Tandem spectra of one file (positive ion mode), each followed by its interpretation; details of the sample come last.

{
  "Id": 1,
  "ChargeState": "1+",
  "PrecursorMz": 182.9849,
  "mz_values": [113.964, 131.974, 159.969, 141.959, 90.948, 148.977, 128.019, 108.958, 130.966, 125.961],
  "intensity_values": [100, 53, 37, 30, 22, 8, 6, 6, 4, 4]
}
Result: Probably not a sample metabolite as such: iron adduct ion, FeC5H7N2O2+. Eluted at 0.4 min.

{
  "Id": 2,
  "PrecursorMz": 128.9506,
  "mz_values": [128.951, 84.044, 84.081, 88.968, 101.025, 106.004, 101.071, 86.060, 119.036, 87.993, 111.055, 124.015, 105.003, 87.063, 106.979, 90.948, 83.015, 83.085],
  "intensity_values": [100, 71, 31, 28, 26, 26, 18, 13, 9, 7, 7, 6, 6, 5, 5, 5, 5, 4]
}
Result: Unknown. Eluted at 0.4 min.

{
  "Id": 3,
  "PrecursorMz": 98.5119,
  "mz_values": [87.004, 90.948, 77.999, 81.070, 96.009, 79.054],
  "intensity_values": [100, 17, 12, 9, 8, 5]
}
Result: Not annotated. Eluted at 0.4 min.

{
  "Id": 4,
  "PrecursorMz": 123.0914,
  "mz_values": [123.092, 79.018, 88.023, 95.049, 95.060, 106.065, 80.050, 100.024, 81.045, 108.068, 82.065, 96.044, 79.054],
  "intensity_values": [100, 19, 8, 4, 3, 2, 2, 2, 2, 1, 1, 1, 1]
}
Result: Likely formula C7H10N2 ([M+H]+, ion C7H11N2+). Eluted at 0.4 min.

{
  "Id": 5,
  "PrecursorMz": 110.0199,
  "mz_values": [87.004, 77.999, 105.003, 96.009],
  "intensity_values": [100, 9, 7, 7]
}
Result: Probably not a sample metabolite as such: magnesium adduct ion, MgC2H4N3O+. Eluted at 0.5 min.

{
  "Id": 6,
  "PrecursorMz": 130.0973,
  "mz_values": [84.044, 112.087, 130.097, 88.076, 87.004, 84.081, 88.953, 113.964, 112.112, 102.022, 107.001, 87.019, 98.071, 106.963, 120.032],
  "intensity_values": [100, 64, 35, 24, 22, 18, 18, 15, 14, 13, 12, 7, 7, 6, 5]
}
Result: Likely formula C5H11N3O ([M+H]+, ion C5H12N3O+). Eluted at 0.4 min.
Peak formulas, by exact mass: m/z 84.044 C4H6NO+ (CH6N2 lost) | m/z 88.076 C4H10NO+ (CH2N2 lost) | m/z 98.071 C4H8N3+ (CH4O lost) | m/z 112.087 C5H10N3+ (H2O lost) | m/z 130.097 C5H12N3O+ precursor

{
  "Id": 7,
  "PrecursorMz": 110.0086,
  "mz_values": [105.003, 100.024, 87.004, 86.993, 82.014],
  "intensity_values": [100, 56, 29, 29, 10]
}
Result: Probably not a sample metabolite as such: magnesium adduct ion, MgC3H4NO2+. Eluted at 0.3 min.

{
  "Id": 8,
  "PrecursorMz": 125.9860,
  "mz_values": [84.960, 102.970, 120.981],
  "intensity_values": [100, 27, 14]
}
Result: Probably not a sample metabolite as such: calcium adduct ion, CaC3H4NO2+. Eluted at 0.3 min.

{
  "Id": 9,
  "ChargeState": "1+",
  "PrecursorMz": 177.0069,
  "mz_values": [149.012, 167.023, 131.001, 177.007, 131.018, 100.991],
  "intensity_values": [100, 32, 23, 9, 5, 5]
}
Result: Likely metal adduct ion. Eluted at 0.3 min.

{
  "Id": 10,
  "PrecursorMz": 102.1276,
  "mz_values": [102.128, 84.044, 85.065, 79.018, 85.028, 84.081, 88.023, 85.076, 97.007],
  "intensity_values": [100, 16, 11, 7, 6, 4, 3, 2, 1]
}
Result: Best ion formula, uncertain: C6H16N+. Eluted at 0.3 min.

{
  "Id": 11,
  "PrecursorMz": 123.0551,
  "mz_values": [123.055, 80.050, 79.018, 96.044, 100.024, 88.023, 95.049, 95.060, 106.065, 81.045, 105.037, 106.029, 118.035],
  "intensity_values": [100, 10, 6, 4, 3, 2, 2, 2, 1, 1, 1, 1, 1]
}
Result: Tentatively Nicotinamide, NC(=O)c1cccnc1 (C6H6N2O, [M+H]+). Likely class: Pyridines and derivatives. Eluted at 0.4 min.
Peak formulas, by exact mass: m/z 79.018 C5H3O+ (CH4N2 lost) | m/z 80.050 C5H6N+ (HNCO lost) | m/z 81.045 C4H5N2+ (C2H2O lost) | m/z 95.060 C5H7N2+ (CO lost) | m/z 96.044 C5H6NO+ (HCN lost) | m/z 106.029 C6H4NO+ (NH3 lost) | m/z 123.055 C6H7N2O+ precursor
Chance of each structure for C6H6N2O [M+H]+: Nicotinamide, NC(=O)c1cccnc1: 0.64 | Isonicotinamide, NC(=O)c1ccncc1: 0.08 | not listed: 0.28

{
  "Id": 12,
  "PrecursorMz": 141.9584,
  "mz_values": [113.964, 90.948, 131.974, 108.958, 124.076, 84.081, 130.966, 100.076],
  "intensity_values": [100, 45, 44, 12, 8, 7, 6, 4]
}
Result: Probably not a sample metabolite as such: iron adduct ion, FeC3H4NO2+. Eluted at 0.5 min.

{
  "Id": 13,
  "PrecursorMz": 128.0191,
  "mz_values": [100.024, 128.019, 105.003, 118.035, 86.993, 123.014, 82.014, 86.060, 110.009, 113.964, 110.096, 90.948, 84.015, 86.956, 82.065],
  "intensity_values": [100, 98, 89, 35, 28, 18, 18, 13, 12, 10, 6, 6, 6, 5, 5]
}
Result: Probably not a sample metabolite as such: magnesium adduct ion, MgC3H6NO3+. Eluted at 0.3 min.

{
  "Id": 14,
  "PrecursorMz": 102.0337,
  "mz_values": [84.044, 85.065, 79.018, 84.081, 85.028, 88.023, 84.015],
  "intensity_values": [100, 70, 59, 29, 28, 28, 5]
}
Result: No annotation. Eluted at 0.3 min.

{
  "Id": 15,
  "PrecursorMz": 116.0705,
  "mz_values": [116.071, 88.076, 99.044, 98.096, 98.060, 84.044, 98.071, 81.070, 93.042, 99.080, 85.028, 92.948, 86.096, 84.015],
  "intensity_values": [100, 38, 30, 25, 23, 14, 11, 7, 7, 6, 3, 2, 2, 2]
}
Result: Likely formula C5H9NO2 ([M+H]+, ion C5H10NO2+). Eluted at 0.4 min.
Peak formulas, by exact mass: m/z 84.044 C4H6NO+ (CH4O lost) | m/z 85.028 C4H5O2+ (CH5N lost) | m/z 88.076 C4H10NO+ (CO lost) | m/z 98.060 C5H8NO+ (H2O lost) | m/z 99.044 C5H7O2+ (NH3 lost) | m/z 116.071 C5H10NO2+ precursor
Chance of each structure for C5H9NO2 [M+H]+: 2-methoxy-3,4-dihydro-2H-pyrrol-5-ol, COC1CCC(O)=N1: 0.09 | methyl 4-iminobutanoate, COC(=O)CCC=N: 0.03 | not listed: 0.88

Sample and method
Organism or sample type: Homo sapiens
Acquired on: Q Exactive
Clinical group: no disease reported
Extract: methanol-water (1:1)
Material: tooth powder
Method: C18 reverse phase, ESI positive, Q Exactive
Title: phase2 1000 teeth
